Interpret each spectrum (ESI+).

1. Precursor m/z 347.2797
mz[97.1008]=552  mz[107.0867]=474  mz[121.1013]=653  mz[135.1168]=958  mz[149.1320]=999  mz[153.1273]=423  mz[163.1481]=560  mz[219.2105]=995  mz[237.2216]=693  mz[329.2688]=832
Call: Ion C19H39O5+, likely [M+H]+ of C19H38O5; structure open. Class: Fatty Acyls. (p = 0.77). Observed at 6.5 min.
Annotated peaks: 97.1008: C7H13+; 107.0867: C8H11+; 121.1013: C9H13+; 135.1168: C10H15+; 149.1320: C11H17+; 153.1273: C10H17O+; 163.1481: C12H19+; 219.2105: C16H27+; 237.2216: C16H29O+; 329.2688: C19H37O4+

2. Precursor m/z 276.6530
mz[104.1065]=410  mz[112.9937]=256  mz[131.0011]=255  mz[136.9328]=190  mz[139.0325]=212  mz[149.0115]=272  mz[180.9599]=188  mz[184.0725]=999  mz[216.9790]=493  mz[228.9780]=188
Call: No confident formula. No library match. Observed at 7.0 min.

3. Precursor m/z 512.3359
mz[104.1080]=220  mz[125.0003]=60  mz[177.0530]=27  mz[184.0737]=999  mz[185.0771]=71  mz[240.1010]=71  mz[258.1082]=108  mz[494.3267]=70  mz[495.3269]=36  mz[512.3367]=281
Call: A weak lead: LPC 16:0;O, C24H50NO8P, [M+H]+. (p = 0.97). Observed at 6.1 min.
Annotated peaks: 104.1080: C5H14NO+; 125.0003: C2H6O4P+; 184.0737: C5H15NO4P+; 494.3267: C24H49NO7P+; 512.3367: C24H51NO8P+ (precursor)

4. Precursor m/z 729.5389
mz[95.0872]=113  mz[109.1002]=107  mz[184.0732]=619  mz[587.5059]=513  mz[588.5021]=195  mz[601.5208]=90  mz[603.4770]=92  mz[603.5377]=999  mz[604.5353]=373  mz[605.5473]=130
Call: No confident formula. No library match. Observed at 8.9 min.

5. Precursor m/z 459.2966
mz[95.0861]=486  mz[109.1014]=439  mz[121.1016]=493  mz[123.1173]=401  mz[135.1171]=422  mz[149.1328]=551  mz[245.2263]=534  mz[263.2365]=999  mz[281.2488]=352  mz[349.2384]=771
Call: Ion C24H43O8+, likely [M+H]+ of C24H42O8; structure open. (p = 0.76). Observed at 6.9 min.
Annotated peaks: 95.0861: C7H11+; 109.1014: C8H13+; 121.1016: C9H13+; 123.1173: C9H15+; 135.1171: C10H15+; 149.1328: C11H17+; 245.2263: C18H29+; 263.2365: C18H31O+; 281.2488: C18H33O2+; 349.2384: C21H33O4+

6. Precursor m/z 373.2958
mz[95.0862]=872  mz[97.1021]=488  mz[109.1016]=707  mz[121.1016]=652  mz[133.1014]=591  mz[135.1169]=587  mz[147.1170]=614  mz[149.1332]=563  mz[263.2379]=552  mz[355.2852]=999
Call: A weak lead: MG 18:1;O, C21H40O5, [M+H]+. (p = 0.67). Observed at 6.8 min.
Annotated peaks: 95.0862: C7H11+; 97.1021: C7H13+; 109.1016: C8H13+; 121.1016: C9H13+; 133.1014: C10H13+; 135.1169: C10H15+; 147.1170: C11H15+; 149.1332: C11H17+; 263.2379: C18H31O+; 355.2852: C21H39O4+

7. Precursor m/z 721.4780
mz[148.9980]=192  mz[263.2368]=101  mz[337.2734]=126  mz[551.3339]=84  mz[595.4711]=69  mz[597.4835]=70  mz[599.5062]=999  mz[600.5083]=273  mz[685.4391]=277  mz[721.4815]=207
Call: Ion C39H71NaO8P+, likely [M+Na]+ of C39H71O8P; structure open. (p = 0.75). Observed at 11.9 min.
Chance of each structure for C39H71O8P [M+Na]+: CCC=CCC=CCC=CCCCCCCCC(=O)OC(COC(=O)CCCCCCCCCCCCCCC)COP(=O)(O)OCC, p=0.30; CCC=CCC=CCC=CCCCCCCCCCC(=O)OC(COC(=O)CCCCCCCCCCCCC)COP(=O)(O)OCC, p=0.09; none of these, p=0.61
Annotated peaks: 148.9980: C2H7NaO4P+; 597.4835: C37H66NaO4+; 599.5062: C37H68NaO4+; 721.4815: C39H71NaO8P+ (precursor)

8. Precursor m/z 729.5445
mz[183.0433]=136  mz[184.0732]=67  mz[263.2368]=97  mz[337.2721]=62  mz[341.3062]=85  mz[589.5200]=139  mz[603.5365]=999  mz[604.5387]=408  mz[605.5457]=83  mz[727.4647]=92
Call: Ion C41H78O8P+, likely [M+H]+ of C41H77O8P; structure open. Class: Glycerophospholipids. (p = 0.95). Observed at 10.7 min.
Chance of each structure for C41H77O8P [M+H]+: CCCCCC=CCC=CCCCCCCCC(=O)OC(COC(=O)CCCCCCCCCCCCCCCCC)COP(=O)(O)OCC, p=0.30; none of these, p=0.70
Annotated peaks: 263.2368: C18H31O+; 337.2721: C21H37O3+; 341.3062: C21H41O3+; 589.5200: C38H69O4+; 603.5365: C39H71O4+

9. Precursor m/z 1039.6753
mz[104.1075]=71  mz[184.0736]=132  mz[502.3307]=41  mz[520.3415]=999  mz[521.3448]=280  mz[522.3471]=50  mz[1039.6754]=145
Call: Tentative composition C52H101N2O14P2+. Some main peaks are unassigned, so the spectrum may be mixed. Observed at 6.8 min.

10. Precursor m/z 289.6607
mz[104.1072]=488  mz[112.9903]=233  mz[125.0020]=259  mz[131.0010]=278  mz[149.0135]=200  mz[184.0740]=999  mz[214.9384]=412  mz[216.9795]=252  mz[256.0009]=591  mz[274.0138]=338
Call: No confident formula. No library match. Observed at 7.2 min.

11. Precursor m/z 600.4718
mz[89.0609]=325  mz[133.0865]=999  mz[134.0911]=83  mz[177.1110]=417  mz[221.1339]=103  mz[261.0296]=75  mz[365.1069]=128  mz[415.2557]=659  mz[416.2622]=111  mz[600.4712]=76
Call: [M+NH4]+ of C30H62O10; probably Polidocanol, CCCCCCCCCCCCOCCOCCOCCOCCOCCOCCOCCOCCOCCO or a near isomer. Class: Organooxygen compounds. (p = 0.73). Observed at 7.7 min.
Chance of each structure for C30H62O10 [M+NH4]+: Polidocanol, CCCCCCCCCCCCOCCOCCOCCOCCOCCOCCOCCOCCOCCO, p=0.73; none of these, p=0.27
Annotated peaks: 89.0609: C4H9O2+; 133.0865: C6H13O3+; 221.1339: C17H17+; 415.2557: C18H39O10+; 600.4712: C30H66NO10+ (precursor)

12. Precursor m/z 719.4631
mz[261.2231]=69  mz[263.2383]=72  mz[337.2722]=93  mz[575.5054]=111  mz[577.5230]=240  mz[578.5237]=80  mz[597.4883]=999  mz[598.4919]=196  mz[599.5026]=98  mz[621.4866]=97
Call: Tentative composition C39H69NaO8P+. (p = 0.68). Observed at 10.7 min.
Annotated peaks: 261.2231: C18H29O+; 263.2383: C18H31O+; 577.5230: C37H69O4+; 597.4883: C37H66NaO4+; 599.5026: C37H68NaO4+; 621.4866: C39H66NaO4+

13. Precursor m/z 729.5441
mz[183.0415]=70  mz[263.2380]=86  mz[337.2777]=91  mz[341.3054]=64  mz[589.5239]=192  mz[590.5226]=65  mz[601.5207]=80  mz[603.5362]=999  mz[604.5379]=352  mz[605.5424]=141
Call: Ion C41H78O8P+, likely [M+H]+ of C41H77O8P; structure open. (p = 0.94). Observed at 9.9 min.
Chance of each structure for C41H77O8P [M+H]+: CCCCCC=CCC=CCCCCCCCC(=O)OC(COC(=O)CCCCCCCCCCCCCCCCC)COP(=O)(O)OCC, p=0.30; none of these, p=0.70
Annotated peaks: 183.0415: C5H12O5P+; 263.2380: C18H31O+; 341.3054: C21H41O3+; 589.5239: C38H69O4+; 601.5207: C39H69O4+; 603.5362: C39H71O4+

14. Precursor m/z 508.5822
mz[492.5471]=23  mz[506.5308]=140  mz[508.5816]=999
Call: Tentative composition C35H74N+. This scan alone may not settle the call. Observed at 10.8 min.

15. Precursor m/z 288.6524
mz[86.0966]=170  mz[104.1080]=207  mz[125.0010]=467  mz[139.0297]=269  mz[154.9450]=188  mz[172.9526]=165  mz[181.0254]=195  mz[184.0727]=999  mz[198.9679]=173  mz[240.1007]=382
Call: Small ions: 86.0966 C5H12N+. No confident formula. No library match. Observed at 6.9 min.

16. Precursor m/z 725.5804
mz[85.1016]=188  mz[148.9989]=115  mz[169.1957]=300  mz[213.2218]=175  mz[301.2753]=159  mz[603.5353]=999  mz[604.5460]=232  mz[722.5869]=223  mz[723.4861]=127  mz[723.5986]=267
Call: Small ions: 169.1957 C12H25+, 85.1016 C6H13+. No confident formula. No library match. Observed at 9.7 min.

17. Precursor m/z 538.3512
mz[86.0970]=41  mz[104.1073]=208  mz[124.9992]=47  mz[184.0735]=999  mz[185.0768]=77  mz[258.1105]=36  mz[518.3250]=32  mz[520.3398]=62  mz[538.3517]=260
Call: Probably LPC 18:1;O, C26H52NO8P, as [M+H]+. (p = 0.89). Observed at 5.8 min.
Annotated peaks: 86.0970: C5H12N+; 104.1073: C5H14NO+; 124.9992: C2H6O4P+; 184.0735: C5H15NO4P+; 520.3398: C26H51NO7P+; 538.3517: C26H53NO8P+ (precursor)

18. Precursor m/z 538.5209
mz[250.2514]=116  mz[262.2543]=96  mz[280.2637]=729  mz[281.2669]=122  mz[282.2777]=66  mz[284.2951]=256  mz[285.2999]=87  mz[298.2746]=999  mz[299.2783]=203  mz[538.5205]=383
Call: Probably Cer 34:1;O2, C34H67NO3, as [M+H]+. (p = 0.82). Observed at 9.7 min.
Annotated peaks: 250.2514: C17H32N+; 262.2543: C18H32N+; 280.2637: C18H34NO+; 282.2777: C18H36NO+; 284.2951: C18H38NO+; 298.2746: C18H36NO2+; 538.5205: C34H68NO3+ (precursor)

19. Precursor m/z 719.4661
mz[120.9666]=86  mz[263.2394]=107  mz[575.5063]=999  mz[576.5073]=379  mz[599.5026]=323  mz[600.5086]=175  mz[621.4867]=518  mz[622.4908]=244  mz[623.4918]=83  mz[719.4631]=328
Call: Tentative composition C39H69NaO8P+. (p = 0.64). Observed at 10.2 min.
Annotated peaks: 575.5063: C37H67O4+; 599.5026: C37H68NaO4+; 621.4867: C39H66NaO4+; 719.4631: C39H69NaO8P+ (precursor)

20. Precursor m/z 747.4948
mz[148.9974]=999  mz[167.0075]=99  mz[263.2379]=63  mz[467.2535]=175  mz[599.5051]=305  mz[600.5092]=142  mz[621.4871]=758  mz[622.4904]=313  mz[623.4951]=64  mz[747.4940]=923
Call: [M+Na]+ of C41H73O8P; a weak lead is CCCCCC=CCC=CCCCCCCCC(=O)OCC(COP(=O)(O)OCC)OC(=O)CCCCCCCC=CCC=CCCCCC or something close to it. (p = 0.52). Observed at 11.3 min.
Chance of each structure for C41H73O8P [M+Na]+: CCCCCC=CCC=CCCCCCCCC(=O)OCC(COP(=O)(O)OCC)OC(=O)CCCCCCCC=CCC=CCCCCC, p=0.52; CCCC=CCC=CCCCCCCCC(=O)OCC(COP(=O)(O)OCC)OC(=O)CCCCCCCCCC=CCC=CCCCCC, p=0.07; CCCCC=CCC=CCCCCCCCC(=O)OCC(COP(=O)(O)OCC)OC(=O)CCCCCCCC=CCC=CCCCCCC, p=0.03; none of these, p=0.38
Annotated peaks: 148.9974: C2H7NaO4P+; 167.0075: C2H9NaO5P+; 263.2379: C18H31O+; 747.4940: C41H73NaO8P+ (precursor)

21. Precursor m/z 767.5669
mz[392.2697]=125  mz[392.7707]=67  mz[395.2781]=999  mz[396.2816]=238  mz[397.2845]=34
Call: A weak lead: MG 18:1;O, C21H40O5, [2M+Na]+. This ion alone may not settle the call. (p = 0.63). Observed at 6.8 min.

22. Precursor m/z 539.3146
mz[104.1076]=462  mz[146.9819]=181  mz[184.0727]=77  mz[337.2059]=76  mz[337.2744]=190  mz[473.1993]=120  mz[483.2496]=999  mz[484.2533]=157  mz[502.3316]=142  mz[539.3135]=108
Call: Mass differences fit C4H8 to 483.2496. Small ions: 104.1076 C5H14NO+. Often a marker: 104.1076 (choline); isomers are possible. No confident formula. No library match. Observed at 6.8 min.

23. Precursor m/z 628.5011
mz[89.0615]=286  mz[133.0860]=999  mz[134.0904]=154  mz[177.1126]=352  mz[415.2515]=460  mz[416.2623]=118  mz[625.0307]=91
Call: Ion C32H70NO10+, likely [M+NH4]+ of C32H66O10; structure open. Class: Organooxygen compounds. (p = 0.76). Observed at 8.5 min.
Chance of each structure for C32H66O10 [M+NH4]+: CCCCCCCCCCCCCCOCCOCCOCCOCCOCCOCCOCCOCCOCCO, p=0.29; CCCCCCCCCCCCC(C)OCCOCCOCCOCCOCCOCCOCCOCCOCCO (in silico), p=0.04; none of these, p=0.67
Annotated peaks: 133.0860: C6H13O3+; 177.1126: C8H17O4+; 415.2515: C18H39O10+

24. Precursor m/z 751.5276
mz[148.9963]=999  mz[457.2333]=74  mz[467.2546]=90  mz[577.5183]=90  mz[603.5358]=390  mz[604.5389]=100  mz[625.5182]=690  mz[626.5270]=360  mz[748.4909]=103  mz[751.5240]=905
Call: The ion is C41H77NaO8P+. (p = 0.99). Observed at 10.6 min.
Annotated peaks: 467.2546: C23H41NaO6P+; 626.5270: C39H71NaO4+•; 751.5240: C41H77NaO8P+ (precursor)

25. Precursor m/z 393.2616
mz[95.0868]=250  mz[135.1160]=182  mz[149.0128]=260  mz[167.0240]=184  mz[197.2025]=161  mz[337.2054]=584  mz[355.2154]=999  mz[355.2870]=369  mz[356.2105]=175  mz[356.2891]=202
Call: Small ions: 95.0868 C7H11+. No confident formula. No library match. Observed at 6.7 min.

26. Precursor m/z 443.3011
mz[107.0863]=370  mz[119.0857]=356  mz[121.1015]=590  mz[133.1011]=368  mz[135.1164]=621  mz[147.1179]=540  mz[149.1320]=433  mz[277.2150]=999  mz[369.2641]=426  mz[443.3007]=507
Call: Candidate ion formulas, none certain: C24H43O7+ (score 0.65, explains 88%). The first would be C24H42O7 as [M+H]+. Assuming C24H43O7+: assigned ions: 369.2641 C21H37O5+, 277.2150 C18H29O2+, 149.1320 C11H17+, 147.1179 C11H15+, 135.1164 C10H15+, 133.1011 C10H13+, 121.1015 C9H13+, 119.0857 C9H11+, 107.0863 C8H11+. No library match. Observed at 6.3 min.

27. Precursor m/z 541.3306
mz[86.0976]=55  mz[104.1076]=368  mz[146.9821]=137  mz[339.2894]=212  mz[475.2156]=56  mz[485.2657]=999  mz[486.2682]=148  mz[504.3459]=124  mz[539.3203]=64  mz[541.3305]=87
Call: Mass differences fit C4H8 to 485.2657. Small ions: 104.1076 C5H14NO+, 86.0976 C5H12N+. Often a marker: 104.1076 (choline); isomers are possible. No confident formula. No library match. Observed at 7.2 min.

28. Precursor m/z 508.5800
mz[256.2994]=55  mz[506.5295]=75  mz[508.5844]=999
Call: Tentative composition C35H74N+. Observed at 11.5 min.

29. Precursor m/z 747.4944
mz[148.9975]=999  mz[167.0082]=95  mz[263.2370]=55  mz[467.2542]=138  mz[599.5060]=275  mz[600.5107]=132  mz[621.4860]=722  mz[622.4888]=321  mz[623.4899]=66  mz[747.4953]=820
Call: [M+Na]+ of C41H73O8P; a weak lead is CCCCCC=CCC=CCCCCCCCC(=O)OCC(COP(=O)(O)OCC)OC(=O)CCCCCCCC=CCC=CCCCCC or something close to it. Class: Glycerophospholipids. (p = 0.52). Observed at 12.3 min.
Chance of each structure for C41H73O8P [M+Na]+: CCCCCC=CCC=CCCCCCCCC(=O)OCC(COP(=O)(O)OCC)OC(=O)CCCCCCCC=CCC=CCCCCC, p=0.52; CCCC=CCC=CCCCCCCCC(=O)OCC(COP(=O)(O)OCC)OC(=O)CCCCCCCCCC=CCC=CCCCCC, p=0.07; CCCCC=CCC=CCCCCCCCC(=O)OCC(COP(=O)(O)OCC)OC(=O)CCCCCCCC=CCC=CCCCCCC, p=0.03; none of these, p=0.38
Annotated peaks: 148.9975: C2H7NaO4P+; 167.0082: C2H9NaO5P+; 263.2370: C18H31O+; 747.4953: C41H73NaO8P+ (precursor)

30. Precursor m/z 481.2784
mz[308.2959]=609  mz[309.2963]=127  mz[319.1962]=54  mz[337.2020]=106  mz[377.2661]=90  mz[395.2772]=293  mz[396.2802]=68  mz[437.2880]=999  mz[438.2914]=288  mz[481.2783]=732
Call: Ion C24H42NaO8+, likely [M+Na]+ of C24H42O8; structure open. This ion alone may not settle the call. (p = 0.70). Observed at 6.9 min.
Annotated peaks: 337.2020: C19H29O5+; 377.2661: C21H38NaO4+; 395.2772: C21H40NaO5+; 437.2880: C23H42NaO6+; 481.2783: C24H42NaO8+ (precursor)

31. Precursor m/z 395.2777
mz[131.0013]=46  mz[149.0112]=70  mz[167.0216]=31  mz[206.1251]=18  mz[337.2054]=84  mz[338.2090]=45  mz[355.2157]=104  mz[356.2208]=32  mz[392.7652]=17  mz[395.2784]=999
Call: The ion is C21H40NaO5+. This ion alone may not settle the call. Observed at 6.7 min.

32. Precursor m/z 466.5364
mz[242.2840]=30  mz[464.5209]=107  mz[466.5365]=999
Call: The ion is C32H68N+. Observed at 9.6 min.

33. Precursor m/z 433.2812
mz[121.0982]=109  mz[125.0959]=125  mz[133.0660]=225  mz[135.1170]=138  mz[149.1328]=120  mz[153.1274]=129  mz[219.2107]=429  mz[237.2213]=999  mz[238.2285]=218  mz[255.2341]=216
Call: Tentative composition C22H41O8+. (p = 0.56). Observed at 6.7 min.
Annotated peaks: 125.0959: C8H13O+; 133.0660: C9H9O+; 135.1170: C10H15+; 149.1328: C11H17+; 153.1274: C10H17O+; 219.2107: C16H27+; 237.2213: C16H29O+

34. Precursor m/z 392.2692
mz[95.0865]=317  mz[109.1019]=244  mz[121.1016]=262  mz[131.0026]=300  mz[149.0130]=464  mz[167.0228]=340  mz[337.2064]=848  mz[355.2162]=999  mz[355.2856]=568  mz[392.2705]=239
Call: Small ions: 121.1016 C9H13+, 109.1019 C8H13+, 95.0865 C7H11+. No confident formula. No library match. Observed at 6.8 min.

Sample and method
Source given for the study: food metagenome
Acquired on: maXis
Preparation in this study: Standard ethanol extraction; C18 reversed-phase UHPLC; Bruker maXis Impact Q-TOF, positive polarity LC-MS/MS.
This injection: material: corn; treatment: raw; method: C18 RP-UHPLC, positive mode, maXis Impact; extract: ethanol
Data set: GFOP - Food - Plate12 fruit vegetable
